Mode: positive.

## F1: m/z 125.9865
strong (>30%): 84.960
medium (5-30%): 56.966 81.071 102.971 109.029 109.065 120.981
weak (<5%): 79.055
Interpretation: Reads as calcium adduct ion (CaC3H4NO2+). It comes off at 0.7 min.

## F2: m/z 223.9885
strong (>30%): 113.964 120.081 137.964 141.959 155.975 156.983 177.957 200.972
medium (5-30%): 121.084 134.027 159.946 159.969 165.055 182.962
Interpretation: Likely inorganic or metal-containing ion. It comes off at 0.6 min.

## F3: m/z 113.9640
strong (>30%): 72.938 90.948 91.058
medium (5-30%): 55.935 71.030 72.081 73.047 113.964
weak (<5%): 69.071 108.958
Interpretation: Reads as iron adduct ion (FeC2H4NO+). It comes off at 0.6 min.

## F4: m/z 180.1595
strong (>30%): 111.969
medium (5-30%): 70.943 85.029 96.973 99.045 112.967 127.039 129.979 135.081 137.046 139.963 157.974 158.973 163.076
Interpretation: Likely inorganic or metal-containing ion. A better scan would help confirm this. It comes off at 0.7 min.

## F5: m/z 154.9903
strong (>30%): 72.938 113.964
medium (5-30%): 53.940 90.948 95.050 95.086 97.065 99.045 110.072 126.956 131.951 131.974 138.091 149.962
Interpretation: Likely inorganic or metal-containing ion. It comes off at 0.5 min.

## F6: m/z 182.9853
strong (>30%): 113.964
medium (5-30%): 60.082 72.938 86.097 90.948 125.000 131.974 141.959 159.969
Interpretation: Likely inorganic or metal-containing ion. It comes off at 0.6 min.

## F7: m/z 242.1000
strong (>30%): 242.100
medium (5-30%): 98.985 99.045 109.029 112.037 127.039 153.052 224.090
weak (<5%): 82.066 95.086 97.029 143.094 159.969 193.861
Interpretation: Likely pantothenic acid, CC(C)(CO)C(O)C(=O)NCCC(=O)O (C9H17NO5, [M+Na]+). It comes off at 0.6 min.
Peak formulas, by exact mass: 242.100 precursor | 224.090 C9H15NNaO4+ | 153.052 C6H10NaO3+ | 127.039 C6H7O3+ | 112.037 C3H7NNaO2+ | 109.029 C6H5O2+ | 99.045 C5H7O2+ | 97.029 C5H5O2+ | 95.086 C7H11+ | 82.066 C5H8N+
Possible structures for C9H17NO5 [M+Na]+ (probability): 76% pantothenic acid, CC(C)(CO)C(O)C(=O)NCCC(=O)O | 24% none of these

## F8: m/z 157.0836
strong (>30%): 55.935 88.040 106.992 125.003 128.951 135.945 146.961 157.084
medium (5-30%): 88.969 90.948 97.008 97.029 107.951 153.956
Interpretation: The ion is C6H14NaO3+. This ion alone may not settle the call. Some main peaks are unassigned, so the spectrum may be mixed. It comes off at 0.6 min.

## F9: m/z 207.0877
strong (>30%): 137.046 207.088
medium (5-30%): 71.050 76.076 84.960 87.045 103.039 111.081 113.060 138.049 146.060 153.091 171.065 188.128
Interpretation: C9H11N4O2+; most likely C9H10N4O2 as [M+H]+. No structure assigned. It comes off at 0.6 min.
Peak formulas, by exact mass: 207.088 precursor | 137.046 C5H5N4O+ | 113.060 C6H9O2+ | 111.081 C7H11O+ | 87.045 C4H7O2+ | 71.050 C4H7O+
Possible structures for C9H10N4O2 [M+H]+ (probability): 9% CC(=O)CCn1cnc2c(=O)[nH]cnc21 (in silico) | 5% CC(=O)CCn1cnc2nc[nH]c(=O)c21 (in silico) | 4% 9-(oxolan-2-yl)-1H-purin-6-one, O=c1[nH]cnc2c1ncn2C1CCCO1 | 3% 9-[(Z)-4-hydroxybut-2-enyl]-1H-purin-6-one, O=c1[nH]cnc2c1ncn2CC=CCO | 79% none of these

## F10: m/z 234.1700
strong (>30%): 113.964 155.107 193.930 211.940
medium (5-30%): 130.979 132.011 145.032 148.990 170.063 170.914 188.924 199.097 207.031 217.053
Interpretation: Tentative composition C11H24NO4+. A better scan would help confirm this. Some main peaks are unassigned, so the spectrum may be mixed. It comes off at 0.6 min.

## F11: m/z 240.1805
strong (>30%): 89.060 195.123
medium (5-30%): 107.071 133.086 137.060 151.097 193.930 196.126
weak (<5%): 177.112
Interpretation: Likely 3,6,9,12-Tetraoxatetradecan-1-ol, CCOCCOCCOCCOCCO (C10H22O5, [M+NH4]+). Class: Organooxygen compounds. It comes off at 0.6 min.
Peak formulas, by exact mass: 195.123 C8H19O5+ | 177.112 C8H17O4+ | 151.097 C6H15O4+ (*OCCOCCOCCO) | 107.071 C4H11O3+ (*OCCOCCO) | 89.060 C4H9O2+
Possible structures for C10H22O5 [M+NH4]+ (probability): 72% 3,6,9,12-Tetraoxatetradecan-1-ol, CCOCCOCCOCCOCCO | 28% none of these

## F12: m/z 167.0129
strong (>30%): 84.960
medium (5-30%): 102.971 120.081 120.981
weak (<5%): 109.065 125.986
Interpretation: Likely inorganic or metal-containing ion. It comes off at 0.6 min.

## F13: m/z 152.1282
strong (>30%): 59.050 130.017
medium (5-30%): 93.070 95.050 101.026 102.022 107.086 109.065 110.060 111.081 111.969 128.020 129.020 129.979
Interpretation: C6H18NO3+; most likely C6H14O3 as [M+NH4]+. No structure assigned. Some main peaks are unassigned, so the spectrum may be mixed. It comes off at 0.6 min.

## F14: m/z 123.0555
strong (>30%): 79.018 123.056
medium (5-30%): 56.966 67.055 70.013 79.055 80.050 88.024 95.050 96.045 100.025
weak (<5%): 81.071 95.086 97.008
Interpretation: Likely Nicotinamide, NC(=O)c1cccnc1 (C6H6N2O, [M+H]+). It comes off at 0.6 min.

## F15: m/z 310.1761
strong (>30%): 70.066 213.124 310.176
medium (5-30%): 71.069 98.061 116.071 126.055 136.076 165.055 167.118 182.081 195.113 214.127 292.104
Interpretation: Likely Pro-Pro-Pro, O=C(O)C1CCCN1C(=O)C1CCCN1C(=O)C1CCCN1 or a close isomer (C15H23N3O4, [M+H]+). Class: Polypeptides. It comes off at 0.6 min.
Peak formulas, by exact mass: 310.176 precursor | 213.124 C10H17N2O3+ | 195.113 C10H15N2O2+ | 182.081 C9H12NO3+ | 167.118 C9H15N2O+ | 165.055 C9H9O3+ | 136.076 C8H10NO+ | 126.055 C6H8NO2+ | 116.071 C5H10NO2+ | 98.061 C5H8NO+ | 70.066 C4H8N+
Possible structures for C15H23N3O4 [M+H]+ (probability): 77% Pro-Pro-Pro, O=C(O)C1CCCN1C(=O)C1CCCN1C(=O)C1CCCN1 | 23% none of these

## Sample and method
Sample origin: Homo sapiens
Instrument: Q Exactive
Study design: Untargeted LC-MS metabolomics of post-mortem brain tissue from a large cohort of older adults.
Material: brain tissue
Data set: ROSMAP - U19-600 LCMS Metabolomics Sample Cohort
Tags: brain
